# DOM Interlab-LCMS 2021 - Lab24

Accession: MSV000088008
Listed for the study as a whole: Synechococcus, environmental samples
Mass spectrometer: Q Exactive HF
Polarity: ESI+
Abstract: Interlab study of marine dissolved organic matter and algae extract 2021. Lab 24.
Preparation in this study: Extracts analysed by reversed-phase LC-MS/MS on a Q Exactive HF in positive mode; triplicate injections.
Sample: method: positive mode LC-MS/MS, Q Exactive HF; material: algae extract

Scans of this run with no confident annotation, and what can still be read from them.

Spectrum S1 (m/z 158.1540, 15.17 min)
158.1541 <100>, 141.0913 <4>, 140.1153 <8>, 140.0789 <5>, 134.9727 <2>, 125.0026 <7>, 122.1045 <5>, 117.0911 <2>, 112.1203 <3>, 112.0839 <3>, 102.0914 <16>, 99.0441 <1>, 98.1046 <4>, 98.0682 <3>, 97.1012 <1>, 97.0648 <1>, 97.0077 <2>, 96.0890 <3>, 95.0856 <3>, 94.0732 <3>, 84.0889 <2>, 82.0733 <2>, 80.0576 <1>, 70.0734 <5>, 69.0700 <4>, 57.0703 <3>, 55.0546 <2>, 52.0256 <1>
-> C9H20NO+; most likely C9H19NO as [M+H]+. No structure assigned.

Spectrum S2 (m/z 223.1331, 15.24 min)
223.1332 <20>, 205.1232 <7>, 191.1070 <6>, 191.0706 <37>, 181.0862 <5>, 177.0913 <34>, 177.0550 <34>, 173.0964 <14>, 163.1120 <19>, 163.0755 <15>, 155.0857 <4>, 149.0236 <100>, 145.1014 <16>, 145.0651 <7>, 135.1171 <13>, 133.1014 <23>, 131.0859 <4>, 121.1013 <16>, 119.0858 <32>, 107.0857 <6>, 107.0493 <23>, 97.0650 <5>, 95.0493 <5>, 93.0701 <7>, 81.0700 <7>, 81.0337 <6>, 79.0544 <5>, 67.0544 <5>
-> The ion is C13H19O3+. (p = 0.98).
Fragment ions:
67.0544: C5H7+
79.0544: C6H7+
81.0337: C5H5O+
81.0700: C6H9+
93.0701: C7H9+
95.0493: C6H7O+
97.0650: C6H9O+
107.0493: C7H7O+
107.0857: C8H11+
119.0858: C9H11+
131.0859: C10H11+ (loss of C3H8O3)
133.1014: C10H13+ (loss of C3H6O3)
135.1171: C10H15+ (loss of C3H4O3)
145.0651: C10H9O+ (loss of C3H10O2)
145.1014: C11H13+ (loss of C2H6O3)
155.0857: C12H11+ (loss of CH8O3)
163.0755: C10H11O2+ (loss of C3H8O)
163.1120: C11H15O+ (loss of C2H4O2)
173.0964: C12H13O+ (loss of CH6O2)
177.0913: C11H13O2+ (loss of C2H6O)
181.0862: C10H13O3+ (loss of C3H6)
191.1070: C12H15O2+ (loss of CH4O)
205.1232: C13H17O2+ (loss of H2O)
223.1332: precursor

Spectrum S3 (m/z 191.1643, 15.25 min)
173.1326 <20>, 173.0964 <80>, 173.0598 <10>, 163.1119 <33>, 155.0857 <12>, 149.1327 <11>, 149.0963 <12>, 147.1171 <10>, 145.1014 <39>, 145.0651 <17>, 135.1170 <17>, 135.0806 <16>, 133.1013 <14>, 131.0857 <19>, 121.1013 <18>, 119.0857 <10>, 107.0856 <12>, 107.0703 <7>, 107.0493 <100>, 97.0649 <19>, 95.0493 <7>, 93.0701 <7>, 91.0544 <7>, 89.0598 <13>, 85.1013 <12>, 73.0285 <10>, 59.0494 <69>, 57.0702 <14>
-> C10H23O3+; most likely C10H22O3 as [M+H]+. No structure assigned.

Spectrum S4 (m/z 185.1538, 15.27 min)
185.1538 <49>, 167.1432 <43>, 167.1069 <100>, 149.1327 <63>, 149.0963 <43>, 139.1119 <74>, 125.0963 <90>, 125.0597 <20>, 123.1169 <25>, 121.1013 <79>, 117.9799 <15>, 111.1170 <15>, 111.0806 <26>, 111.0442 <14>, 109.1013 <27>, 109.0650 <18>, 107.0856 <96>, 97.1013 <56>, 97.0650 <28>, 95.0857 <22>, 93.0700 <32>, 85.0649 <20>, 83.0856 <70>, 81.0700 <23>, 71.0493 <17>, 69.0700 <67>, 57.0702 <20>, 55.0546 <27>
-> The ion is C11H21O2+. (p = 1.00).
Fragment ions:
55.0546: C4H7+
57.0702: C4H9+
69.0700: C5H9+
71.0493: C4H7O+
81.0700: C6H9+
83.0856: C6H11+
85.0649: C5H9O+
93.0700: C7H9+ (loss of C4H12O2)
95.0857: C7H11+ (loss of C4H10O2)
97.0650: C6H9O+ (loss of C5H12O)
97.1013: C7H13+ (loss of C4H8O2)
107.0856: C8H11+ (loss of C3H10O2)
109.1013: C8H13+ (loss of C3H8O2)
111.0806: C7H11O+ (loss of C4H10O)
111.1170: C8H15+ (loss of C3H6O2)
123.1169: C9H15+ (loss of C2H6O2)
125.0963: C8H13O+ (loss of C3H8O)
139.1119: C9H15O+ (loss of C2H6O)
149.1327: C11H17+ (loss of 2 H2O)
167.1432: C11H19O+ (loss of H2O)
185.1538: precursor

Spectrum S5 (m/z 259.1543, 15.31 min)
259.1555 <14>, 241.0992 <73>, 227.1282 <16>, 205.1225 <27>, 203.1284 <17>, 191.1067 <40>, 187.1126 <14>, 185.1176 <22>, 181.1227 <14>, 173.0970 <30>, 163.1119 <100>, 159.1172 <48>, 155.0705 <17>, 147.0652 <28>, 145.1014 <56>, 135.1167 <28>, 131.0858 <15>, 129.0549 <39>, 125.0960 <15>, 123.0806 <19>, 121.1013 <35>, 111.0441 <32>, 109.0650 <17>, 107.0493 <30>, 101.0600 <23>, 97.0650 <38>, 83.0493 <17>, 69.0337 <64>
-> C13H23O5+; most likely C13H22O5 as [M+H]+. No structure assigned. (p = 0.82).
Fragment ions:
69.0337: C4H5O+
83.0493: C5H7O+
97.0650: C6H9O+
101.0600: C5H9O2+
107.0493: C7H7O+
109.0650: C7H9O+
111.0441: C6H7O2+
123.0806: C8H11O+
125.0960: C8H13O+
129.0549: C6H9O3+
131.0858: C10H11+
135.1167: C10H15+
145.1014: C11H13+
147.0652: C6H11O4+
155.0705: C8H11O3+
159.1172: C12H15+
163.1119: C11H15O+ (loss of C2H8O4)
173.0970: C12H13O+ (loss of CH10O4)
181.1227: C11H17O2+ (loss of C2H6O3)
185.1176: C10H17O3+ (loss of C3H6O2)
187.1126: C13H15O+ (loss of H8O4)
191.1067: C12H15O2+ (loss of CH8O3)
203.1284: C10H19O4+ (loss of C3H4O)
205.1225: C13H17O2+ (loss of 3 H2O)
227.1282: C12H19O4+ (loss of CH4O)
259.1555: precursor

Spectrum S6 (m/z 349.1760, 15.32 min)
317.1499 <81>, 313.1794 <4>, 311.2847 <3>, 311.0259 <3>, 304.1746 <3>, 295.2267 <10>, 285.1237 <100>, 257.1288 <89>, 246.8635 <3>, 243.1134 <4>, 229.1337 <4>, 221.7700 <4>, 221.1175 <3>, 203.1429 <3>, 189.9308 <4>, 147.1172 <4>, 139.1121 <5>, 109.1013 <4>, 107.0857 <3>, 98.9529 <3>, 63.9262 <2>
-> C18H25N2O5+; most likely C18H24N2O5 as [M+H]+. No structure assigned. (p = 0.87).
Fragment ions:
139.1121: C9H15O+
243.1134: C14H15N2O2+
257.1288: C15H17N2O2+ (loss of C3H8O3)
285.1237: C16H17N2O3+ (loss of C2H8O2)
317.1499: C17H21N2O4+ (loss of CH4O)

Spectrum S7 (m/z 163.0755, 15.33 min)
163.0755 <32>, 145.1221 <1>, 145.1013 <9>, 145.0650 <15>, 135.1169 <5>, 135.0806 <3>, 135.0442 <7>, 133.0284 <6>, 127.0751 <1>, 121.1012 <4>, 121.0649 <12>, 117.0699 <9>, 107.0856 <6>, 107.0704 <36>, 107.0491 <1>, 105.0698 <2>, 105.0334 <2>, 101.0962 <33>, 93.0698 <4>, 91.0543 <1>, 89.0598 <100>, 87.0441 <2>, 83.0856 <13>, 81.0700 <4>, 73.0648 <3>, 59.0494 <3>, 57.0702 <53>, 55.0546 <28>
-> The ion is C10H11O2+.

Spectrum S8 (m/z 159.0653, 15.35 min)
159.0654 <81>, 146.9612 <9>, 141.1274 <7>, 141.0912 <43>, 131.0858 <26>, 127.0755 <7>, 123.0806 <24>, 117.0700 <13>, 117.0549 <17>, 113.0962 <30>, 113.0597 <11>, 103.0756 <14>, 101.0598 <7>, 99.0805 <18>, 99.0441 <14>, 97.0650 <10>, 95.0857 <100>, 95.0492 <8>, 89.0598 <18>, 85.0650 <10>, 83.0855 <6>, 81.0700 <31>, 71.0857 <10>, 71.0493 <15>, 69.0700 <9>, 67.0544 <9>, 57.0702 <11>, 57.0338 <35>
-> C7H11O4+; most likely C7H10O4 as [M+H]+. No structure assigned.
